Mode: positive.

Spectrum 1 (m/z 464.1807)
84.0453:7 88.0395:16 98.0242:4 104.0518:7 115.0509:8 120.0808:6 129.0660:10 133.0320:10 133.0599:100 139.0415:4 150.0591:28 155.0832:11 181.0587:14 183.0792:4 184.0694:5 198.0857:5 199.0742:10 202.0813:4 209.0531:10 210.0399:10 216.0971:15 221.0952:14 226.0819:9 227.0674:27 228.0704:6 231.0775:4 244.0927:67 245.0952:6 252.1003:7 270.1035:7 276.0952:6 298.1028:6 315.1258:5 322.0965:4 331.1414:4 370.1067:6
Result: Small ions: 88.0395 C3H6NO2+, 84.0453 C4H6NO+. RT = 32 s

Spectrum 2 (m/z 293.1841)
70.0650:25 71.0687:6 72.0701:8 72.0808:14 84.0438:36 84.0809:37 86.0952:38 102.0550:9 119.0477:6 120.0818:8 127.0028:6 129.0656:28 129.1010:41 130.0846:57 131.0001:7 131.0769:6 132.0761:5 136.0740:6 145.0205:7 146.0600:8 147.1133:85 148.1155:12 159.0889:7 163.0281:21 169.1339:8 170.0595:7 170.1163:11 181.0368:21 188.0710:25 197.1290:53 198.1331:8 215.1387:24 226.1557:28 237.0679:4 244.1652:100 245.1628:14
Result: Precursor loses C6H6 to 215.1387. Small ions: 102.0550 C4H8NO2+, 86.0952 C5H12N+, 84.0809 C5H10N+, 72.0808 C4H10N+, 70.0650 C4H8N+. Often a marker: 86.0952 (leucine or isoleucine immonium), 84.0809 (lysine or pipecolate immonium), 70.0650 (proline immonium); isomers are possible. RT = 86 s

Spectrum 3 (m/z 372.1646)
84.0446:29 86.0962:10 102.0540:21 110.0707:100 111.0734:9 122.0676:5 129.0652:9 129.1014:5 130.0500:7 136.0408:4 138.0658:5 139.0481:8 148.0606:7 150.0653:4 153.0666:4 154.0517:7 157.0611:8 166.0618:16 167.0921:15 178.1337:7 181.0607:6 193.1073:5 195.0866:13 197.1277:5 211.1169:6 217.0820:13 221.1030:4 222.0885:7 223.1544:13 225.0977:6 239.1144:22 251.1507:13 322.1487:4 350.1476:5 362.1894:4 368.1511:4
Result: Small ions: 102.0540 C4H8NO2+, 86.0962 C5H12N+, 84.0446 C4H6NO+. Often a marker: 84.0446 (glutamate or glutamine fragment); isomers are possible. RT = 58 s

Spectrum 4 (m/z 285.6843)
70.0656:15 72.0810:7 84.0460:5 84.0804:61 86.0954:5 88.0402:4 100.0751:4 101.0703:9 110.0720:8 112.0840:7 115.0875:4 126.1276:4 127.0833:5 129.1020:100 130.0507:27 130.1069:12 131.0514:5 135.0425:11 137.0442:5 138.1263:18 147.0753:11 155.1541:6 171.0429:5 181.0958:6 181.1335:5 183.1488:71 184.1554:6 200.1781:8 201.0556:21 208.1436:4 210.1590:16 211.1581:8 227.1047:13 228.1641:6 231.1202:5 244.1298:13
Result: Small ions: 84.0804 C5H10N+, 72.0810 C4H10N+, 70.0656 C4H8N+. Often a marker: 84.0804 (lysine or pipecolate immonium), 70.0656 (proline immonium); isomers are possible. RT = 29 s

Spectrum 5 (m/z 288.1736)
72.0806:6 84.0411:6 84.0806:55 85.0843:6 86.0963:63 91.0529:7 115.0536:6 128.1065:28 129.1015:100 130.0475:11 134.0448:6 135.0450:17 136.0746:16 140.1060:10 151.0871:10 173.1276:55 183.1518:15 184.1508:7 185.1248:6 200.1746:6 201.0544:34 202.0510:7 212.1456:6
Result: Small ions: 86.0963 C5H12N+, 84.0806 C5H10N+, 72.0806 C4H10N+. Often a marker: 86.0963 (leucine or isoleucine immonium), 84.0806 (lysine or pipecolate immonium); isomers are possible. RT = 38 s

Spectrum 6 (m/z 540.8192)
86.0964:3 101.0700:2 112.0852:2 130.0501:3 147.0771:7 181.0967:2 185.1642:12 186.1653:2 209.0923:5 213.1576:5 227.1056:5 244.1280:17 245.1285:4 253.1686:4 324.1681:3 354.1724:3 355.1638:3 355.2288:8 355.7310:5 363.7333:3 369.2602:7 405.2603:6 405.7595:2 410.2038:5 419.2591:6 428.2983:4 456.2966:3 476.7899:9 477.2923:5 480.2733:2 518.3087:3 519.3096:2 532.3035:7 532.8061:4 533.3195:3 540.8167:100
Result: Small ions: 101.0700 C4H9N2O+, 86.0964 C5H12N+. Often a marker: 86.0964 (leucine or isoleucine immonium); isomers are possible. RT = 56 s

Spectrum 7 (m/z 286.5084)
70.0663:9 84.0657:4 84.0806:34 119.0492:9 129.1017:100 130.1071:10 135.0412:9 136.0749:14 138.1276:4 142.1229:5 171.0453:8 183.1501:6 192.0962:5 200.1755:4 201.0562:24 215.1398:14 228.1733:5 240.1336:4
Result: Small ions: 84.0806 C5H10N+, 70.0663 C4H8N+. Often a marker: 84.0806 (lysine or pipecolate immonium); isomers are possible. RT = 52 s

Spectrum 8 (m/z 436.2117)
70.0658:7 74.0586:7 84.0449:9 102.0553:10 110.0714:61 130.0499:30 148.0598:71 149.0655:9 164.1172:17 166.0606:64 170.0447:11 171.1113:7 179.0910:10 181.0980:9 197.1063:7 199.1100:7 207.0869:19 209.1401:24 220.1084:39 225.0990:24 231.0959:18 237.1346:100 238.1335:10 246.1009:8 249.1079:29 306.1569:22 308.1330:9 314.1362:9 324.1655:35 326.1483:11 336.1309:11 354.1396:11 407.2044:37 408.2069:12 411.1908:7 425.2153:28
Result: Small ions: 102.0553 C4H8NO2+, 84.0449 C4H6NO+, 74.0586 C3H8NO+, 70.0658 C4H8N+. RT = 25 s

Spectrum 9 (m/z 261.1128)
84.0808:5 86.0963:7 103.0523:8[C8H7+] 131.0481:89[C9H7O+] 132.0505:12 133.0649:5[C9H9O+] 159.0411:14 161.0622:7 189.0540:100[C11H9O3+ (loss of C4H8O)] 190.0570:8 192.9965:5
Result: [M+H]+ of C15H16O4; a weak lead is Isomeranzin, COc1ccc2ccc(=O)oc2c1CC(=O)C(C)C or something close to it. RT = 55 s.
Possible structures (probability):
Meranzin, COc1ccc2ccc(=O)oc2c1CC(O)C(C)(C)O as [M+H-H2O]+, p=13%
Isomeranzin, COc1ccc2ccc(=O)oc2c1CC(=O)C(C)C as [M+H]+, p=9%
Meranzin, COc1ccc2ccc(=O)oc2c1CC1OC1(C)C as [M+H]+, p=8%
something else, p=70%

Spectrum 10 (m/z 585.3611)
129.0968:8 147.1140:7[C6H15N2O2+] 197.1297:5 215.1409:40[C15H19O+] 216.1426:6 226.1566:5 243.1332:24 244.1658:100 245.1684:20 258.1045:5 338.2182:4 343.2309:14 359.0345:4 558.0215:7 585.3619:42[precursor]
Result: [M+H]+ of C27H48N6O8; a weak lead is CCC(C)C(NC(=O)C(N)CCC(=O)O)C(=O)NC(C(=O)N1CCCC1C(=O)NC(CCCCN)C(=O)O)C(C)C or something close to it. Likely class: Polypeptides. RT = 90 s.
Possible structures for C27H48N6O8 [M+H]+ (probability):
CCC(C)C(NC(=O)C(N)CCC(=O)O)C(=O)NC(C(=O)N1CCCC1C(=O)NC(CCCCN)C(=O)O)C(C)C, p=21%
something else, p=79%

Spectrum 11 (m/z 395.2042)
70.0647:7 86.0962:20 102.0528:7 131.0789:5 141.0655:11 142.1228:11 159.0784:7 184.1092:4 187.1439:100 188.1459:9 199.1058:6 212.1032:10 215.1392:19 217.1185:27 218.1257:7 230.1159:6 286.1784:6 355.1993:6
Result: Precursor loses C6H12O6 to 215.1392. Small ions: 102.0528 C4H8NO2+, 86.0962 C5H12N+, 70.0647 C4H8N+. Often a marker: 86.0962 (leucine or isoleucine immonium); isomers are possible. RT = 164 s

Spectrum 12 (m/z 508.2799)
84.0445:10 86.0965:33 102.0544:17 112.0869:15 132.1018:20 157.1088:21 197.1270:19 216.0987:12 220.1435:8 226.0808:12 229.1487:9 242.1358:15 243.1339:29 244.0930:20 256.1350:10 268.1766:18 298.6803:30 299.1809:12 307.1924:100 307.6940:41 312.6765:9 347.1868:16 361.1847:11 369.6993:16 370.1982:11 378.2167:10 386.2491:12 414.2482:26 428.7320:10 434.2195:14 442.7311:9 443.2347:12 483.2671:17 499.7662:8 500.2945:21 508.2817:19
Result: Small ions: 102.0544 C4H8NO2+, 86.0965 C5H12N+. Often a marker: 86.0965 (leucine or isoleucine immonium); isomers are possible. RT = 171 s

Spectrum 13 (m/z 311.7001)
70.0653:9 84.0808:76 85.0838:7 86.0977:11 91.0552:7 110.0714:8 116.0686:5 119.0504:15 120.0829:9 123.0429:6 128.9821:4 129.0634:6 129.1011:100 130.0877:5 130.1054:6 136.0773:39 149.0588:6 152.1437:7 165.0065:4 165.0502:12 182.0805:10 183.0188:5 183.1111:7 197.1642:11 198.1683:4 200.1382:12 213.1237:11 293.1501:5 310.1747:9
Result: Small ions: 86.0977 C5H12N+, 84.0808 C5H10N+, 70.0653 C4H8N+. Often a marker: 84.0808 (lysine or pipecolate immonium); isomers are possible. RT = 29 s

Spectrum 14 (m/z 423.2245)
83.0609:5[C4H7N2+] 84.0427:11 86.0964:73[C5H12N+] 87.0991:5 101.0709:14[C4H9N2O+] 123.0429:3 131.1177:54[C6H15N2O+] 132.1195:6 136.0745:38[C8H10NO+] 137.0770:4 152.1080:9[C9H14NO+] 165.0523:22 166.0619:4 166.0866:12[C9H12NO2+] 169.1332:4 182.0815:70[C9H12NO3+] 183.0840:6 197.1259:5[C10H17N2O2+] 202.0837:4 208.0972:30[C11H14NO3+] 209.0992:4 214.1506:4 219.1102:3 225.1217:18[C11H17N2O3+] 226.1234:4 242.1486:14[C11H20N3O3+] 246.1205:7 247.1071:46[C13H15N2O3+] 248.1016:7[C12H14N3O3+] 264.1399:4 292.1288:100 293.1164:49 294.1149:12 310.1409:14
Result: [M+H]+ of C20H30N4O6; a weak lead is Leu-Gln-Tyr, CC(C)CC(N)C(=O)NC(CCC(N)=O)C(=O)NC(Cc1ccc(O)cc1)C(=O)O or something close to it. RT = 163 s.
Possible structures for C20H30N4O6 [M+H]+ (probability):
Leu-Gln-Tyr, CC(C)CC(N)C(=O)NC(CCC(N)=O)C(=O)NC(Cc1ccc(O)cc1)C(=O)O, p=41%
Ile-Gln-Tyr, CCC(C)C(N)C(=O)NC(CCC(N)=O)C(=O)NC(Cc1ccc(O)cc1)C(=O)O, p=16%
something else, p=43%

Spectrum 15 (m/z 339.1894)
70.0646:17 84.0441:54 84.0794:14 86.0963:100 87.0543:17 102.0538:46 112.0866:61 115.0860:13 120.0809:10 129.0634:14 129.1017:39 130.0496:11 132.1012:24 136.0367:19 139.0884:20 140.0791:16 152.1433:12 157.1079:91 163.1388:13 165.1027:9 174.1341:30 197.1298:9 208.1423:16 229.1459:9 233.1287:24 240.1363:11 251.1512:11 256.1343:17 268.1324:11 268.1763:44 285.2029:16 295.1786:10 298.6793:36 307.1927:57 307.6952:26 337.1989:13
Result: Small ions: 152.1433 C10H18N+, 115.0860 C5H11N2O+, 102.0538 C4H8NO2+, 87.0543 C3H7N2O+, 86.0963 C5H12N+, 84.0794 C5H10N+, 70.0646 C4H8N+. Often a marker: 86.0963 (leucine or isoleucine immonium), 70.0646 (proline immonium); isomers are possible. RT = 168 s

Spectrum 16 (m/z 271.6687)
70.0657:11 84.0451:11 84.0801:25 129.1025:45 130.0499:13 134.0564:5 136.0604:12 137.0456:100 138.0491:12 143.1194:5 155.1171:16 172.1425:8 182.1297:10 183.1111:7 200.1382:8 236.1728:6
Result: Small ions: 70.0657 C4H8N+. RT = 24 s

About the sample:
Source given for the study: food metagenome
MS platform: maXis
Study design: A reference collection of about 3500 food and beverage samples from the Global FoodOmics Project, analysed by untargeted LC-MS/MS to support a food-specific spectral search tool. The runs are not arranged as a controlled experiment with comparison groups.
Preparation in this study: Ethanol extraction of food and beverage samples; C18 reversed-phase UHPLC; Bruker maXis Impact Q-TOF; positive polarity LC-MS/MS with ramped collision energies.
Material: food and beverage
Extract: ethanol
Method: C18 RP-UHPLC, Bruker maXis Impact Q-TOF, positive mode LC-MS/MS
Project: Global Foodomics dataset 3500
